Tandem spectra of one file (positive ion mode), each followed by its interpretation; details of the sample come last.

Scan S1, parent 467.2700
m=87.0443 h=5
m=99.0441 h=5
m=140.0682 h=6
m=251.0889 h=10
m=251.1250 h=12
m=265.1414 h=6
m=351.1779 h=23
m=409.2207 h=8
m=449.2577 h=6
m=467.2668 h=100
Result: Low-mass fragments fit 87.0443 C4H7O2+. No formula scored well. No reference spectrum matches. RT 3.1 min.

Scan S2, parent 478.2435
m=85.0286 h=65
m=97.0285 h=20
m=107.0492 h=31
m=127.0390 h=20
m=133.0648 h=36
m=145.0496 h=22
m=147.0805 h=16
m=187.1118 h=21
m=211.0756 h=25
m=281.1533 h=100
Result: Tentatively Aceroside I, OCC1OC(Oc2ccc3cc2Oc2ccc(cc2)CCC(O)CCCC3)C(O)C(O)C1O or a related isomer (C25H32O8, [M+NH4]+). Confidence 0.52. RT 3.1 min.
Ranked candidates for C25H32O8 [M+NH4]+: Aceroside I, OCC1OC(Oc2ccc3cc2Oc2ccc(cc2)CCC(O)CCCC3)C(O)C(O)C1O 0.20 | Aceroside B1, OCC1OC(Oc2ccc3cc2Oc2ccc(cc2)CCCCC(O)CC3)C(O)C(O)C1O 0.10 | OCC1OC(Oc2cc3ccc2Oc2ccc(cc2)CCC(O)CCCC3)C(O)C(O)C1O 0.03 | something else 0.67
Peak formulas, by exact mass: 85.0286: C4H5O2+ | 97.0285: C5H5O2+ | 107.0492: C7H7O+ | 127.0390: C6H7O3+ | 133.0648: C9H9O+ | 145.0496: C6H9O4+ | 147.0805: C10H11O+ | 187.1118: C13H15O+ | 211.0756: C14H11O2+ | 281.1533: C19H21O2+

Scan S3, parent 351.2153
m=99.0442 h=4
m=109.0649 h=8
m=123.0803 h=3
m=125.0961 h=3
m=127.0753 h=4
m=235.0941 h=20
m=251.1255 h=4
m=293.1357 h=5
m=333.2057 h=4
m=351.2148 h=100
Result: Ion formula probably C18H32NaO5+. Confidence 0.61. RT 3.1 min.
Peak formulas, by exact mass: 99.0442: C5H7O2+ | 109.0649: C7H9O+ | 127.0753: C7H11O2+ | 235.0941: C11H16NaO4+ | 251.1255: C12H20NaO4+ | 293.1357: C14H22NaO5+ loss of C4H10 | 333.2057: C18H30NaO4+ loss of H2O | 351.2148: precursor

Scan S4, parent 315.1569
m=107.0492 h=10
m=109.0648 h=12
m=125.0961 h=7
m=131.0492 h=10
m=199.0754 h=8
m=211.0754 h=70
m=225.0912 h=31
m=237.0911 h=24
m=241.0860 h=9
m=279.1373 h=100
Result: Ion formula probably C19H23O4+. A better scan would help confirm this. Confidence 0.55. RT 3.1 min.
Ranked candidates for C19H22O4 [M+H]+: Oc1ccc2cc1Oc1ccc(cc1)CCC(O)CC(O)CC2 0.14 | something else 0.86
Peak formulas, by exact mass: 107.0492: C7H7O+ | 109.0648: C7H9O+ | 131.0492: C9H7O+ | 199.0754: C13H11O2+ | 211.0754: C14H11O2+ | 225.0912: C15H13O2+ loss of C4H10O2 | 237.0911: C16H13O2+ loss of C3H10O2 | 241.0860: C15H13O3+ loss of C4H10O | 279.1373: C19H19O2+ loss of 2 H2O

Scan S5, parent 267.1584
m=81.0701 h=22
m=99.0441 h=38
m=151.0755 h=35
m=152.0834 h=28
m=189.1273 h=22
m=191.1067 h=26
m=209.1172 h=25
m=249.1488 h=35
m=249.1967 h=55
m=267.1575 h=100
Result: Composition C15H23O4+; not identified further. Confidence 1.00. RT 3.1 min.
Peak formulas, by exact mass: 81.0701: C6H9+ | 99.0441: C5H7O2+ | 151.0755: C9H11O2+ | 152.0834: C9H12O2+• | 189.1273: C13H17O+ loss of C2H6O3 | 191.1067: C12H15O2+ loss of C3H8O2 | 209.1172: C12H17O3+ loss of C3H6O | 249.1488: C15H21O3+ loss of H2O | 267.1575: precursor

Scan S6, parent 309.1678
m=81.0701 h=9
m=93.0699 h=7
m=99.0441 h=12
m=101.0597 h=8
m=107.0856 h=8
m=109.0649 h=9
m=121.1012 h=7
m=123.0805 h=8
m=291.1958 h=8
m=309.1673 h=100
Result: Ion formula probably C15H26NaO5+. Another ion of the same compound would help confirm this. Confidence 0.86. RT 3.1 min.
Peak formulas, by exact mass: 81.0701: C6H9+ | 93.0699: C7H9+ | 99.0441: C5H7O2+ | 101.0597: C5H9O2+ | 107.0856: C8H11+ | 109.0649: C7H9O+ | 309.1673: precursor

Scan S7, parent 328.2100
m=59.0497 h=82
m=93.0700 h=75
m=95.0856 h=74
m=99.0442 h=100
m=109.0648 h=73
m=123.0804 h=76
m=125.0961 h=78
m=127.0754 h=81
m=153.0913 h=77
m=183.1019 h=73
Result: Ion formula probably C17H30NO5+. A better scan would help confirm this. Confidence 0.82. RT 3.1 min.
Peak formulas, by exact mass: 59.0497: C3H7O+ | 93.0700: C7H9+ | 95.0856: C7H11+ | 99.0442: C5H7O2+ | 109.0648: C7H9O+ | 127.0754: C7H11O2+ | 153.0913: C9H13O2+ | 183.1019: C10H15O3+

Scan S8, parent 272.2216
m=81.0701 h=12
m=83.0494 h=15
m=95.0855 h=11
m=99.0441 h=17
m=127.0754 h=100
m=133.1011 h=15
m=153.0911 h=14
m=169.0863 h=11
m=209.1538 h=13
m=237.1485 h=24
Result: Likely formula C15H26O3 ([M+NH4]+, ion C15H30NO3+). Confidence 0.81. RT 3.1 min.
Peak formulas, by exact mass: 81.0701: C6H9+ | 83.0494: C5H7O+ | 95.0855: C7H11+ | 99.0441: C5H7O2+ | 127.0754: C7H11O2+ | 209.1538: C13H21O2+ loss of C2H9NO

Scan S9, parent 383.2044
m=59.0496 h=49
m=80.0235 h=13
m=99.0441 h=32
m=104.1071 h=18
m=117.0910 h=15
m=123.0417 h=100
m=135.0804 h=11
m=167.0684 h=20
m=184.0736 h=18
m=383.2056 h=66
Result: Likely formula C18H32O7 ([M+Na]+, ion C18H32NaO7+). Another ion of the same compound would help confirm this. Confidence 0.76. RT 3.1 min.
Peak formulas, by exact mass: 59.0496: C3H7O+ | 99.0441: C5H7O2+ | 117.0910: C6H13O2+ | 123.0417: C5H8NaO2+ | 135.0804: C9H11O+ | 167.0684: C7H12NaO3+ | 184.0736: C9H12O4+• | 383.2056: precursor

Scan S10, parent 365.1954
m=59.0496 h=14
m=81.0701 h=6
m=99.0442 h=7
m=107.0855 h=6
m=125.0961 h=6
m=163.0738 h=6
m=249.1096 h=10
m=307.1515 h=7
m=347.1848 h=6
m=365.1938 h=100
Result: Ion formula probably C18H30NaO6+. Confidence 0.55. RT 3.2 min.
Peak formulas, by exact mass: 59.0496: C3H7O+ | 81.0701: C6H9+ | 99.0442: C5H7O2+ | 107.0855: C8H11+ | 163.0738: C8H12NaO2+ | 249.1096: C12H18NaO4+ | 307.1515: C15H24NaO5+ loss of C3H6O | 347.1848: C18H28NaO5+ loss of H2O | 365.1938: precursor

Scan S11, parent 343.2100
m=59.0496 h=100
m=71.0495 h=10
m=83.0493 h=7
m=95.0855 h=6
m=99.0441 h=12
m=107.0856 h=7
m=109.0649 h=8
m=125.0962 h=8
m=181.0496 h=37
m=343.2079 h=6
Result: Likely formula C18H30O6 ([M+H]+, ion C18H31O6+). Confidence 0.81. RT 3.2 min.
Peak formulas, by exact mass: 59.0496: C3H7O+ | 71.0495: C4H7O+ | 83.0493: C5H7O+ | 95.0855: C7H11+ | 99.0441: C5H7O2+ | 107.0856: C8H11+ | 109.0649: C7H9O+ | 181.0496: C9H9O4+ | 343.2079: precursor

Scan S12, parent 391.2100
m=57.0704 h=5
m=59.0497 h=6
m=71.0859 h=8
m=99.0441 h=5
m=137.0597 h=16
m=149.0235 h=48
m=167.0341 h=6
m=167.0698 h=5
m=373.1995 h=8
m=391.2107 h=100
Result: Ion formula probably C20H32NaO6+. Confidence 0.56. RT 3.2 min.
Peak formulas, by exact mass: 57.0704: C4H9+ | 59.0497: C3H7O+ | 71.0859: C5H11+ | 99.0441: C5H7O2+ | 137.0597: C8H9O2+ | 149.0235: C8H5O3+ | 167.0341: C8H7O4+ | 167.0698: C9H11O3+ | 373.1995: C20H30NaO5+ loss of H2O | 391.2107: precursor

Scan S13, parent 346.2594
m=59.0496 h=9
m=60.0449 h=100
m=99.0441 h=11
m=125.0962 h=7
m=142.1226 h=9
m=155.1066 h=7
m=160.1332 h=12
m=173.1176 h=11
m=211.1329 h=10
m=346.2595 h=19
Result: Ion formula probably C18H36NO5+. Confidence 0.84. RT 3.2 min.
Peak formulas, by exact mass: 59.0496: C3H7O+ | 60.0449: C2H6NO+ | 99.0441: C5H7O2+ | 142.1226: C8H16NO+ | 155.1066: C9H15O2+ | 160.1332: C8H18NO2+ | 173.1176: C9H17O3+ | 346.2595: precursor

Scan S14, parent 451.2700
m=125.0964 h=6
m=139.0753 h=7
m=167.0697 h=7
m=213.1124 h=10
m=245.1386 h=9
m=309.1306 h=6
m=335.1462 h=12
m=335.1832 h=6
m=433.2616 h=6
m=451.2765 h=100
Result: Precursor loses H2O to 433.2616. No formula scored well. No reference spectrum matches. RT 3.2 min.

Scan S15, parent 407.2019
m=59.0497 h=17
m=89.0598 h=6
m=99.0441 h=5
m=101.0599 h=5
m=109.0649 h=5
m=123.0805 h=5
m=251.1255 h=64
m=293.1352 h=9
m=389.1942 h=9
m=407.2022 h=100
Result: Ion formula probably C20H32NaO7+. A better scan would help confirm this. Confidence 0.58. RT 3.2 min.
Peak formulas, by exact mass: 59.0497: C3H7O+ | 89.0598: C4H9O2+ | 99.0441: C5H7O2+ | 101.0599: C5H9O2+ | 109.0649: C7H9O+ | 251.1255: C12H20NaO4+ | 293.1352: C14H22NaO5+ | 389.1942: C20H30NaO6+ loss of H2O | 407.2022: precursor

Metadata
Species: Homo sapiens
Mass spectrometer: Q Exactive
Sample metadata: material: anal region; method: C18 positive ESI, Q Exactive; clinical group: healthy; extract: ethanol-water (9:1)
Dataset: Amerindians UrbanizationGradient
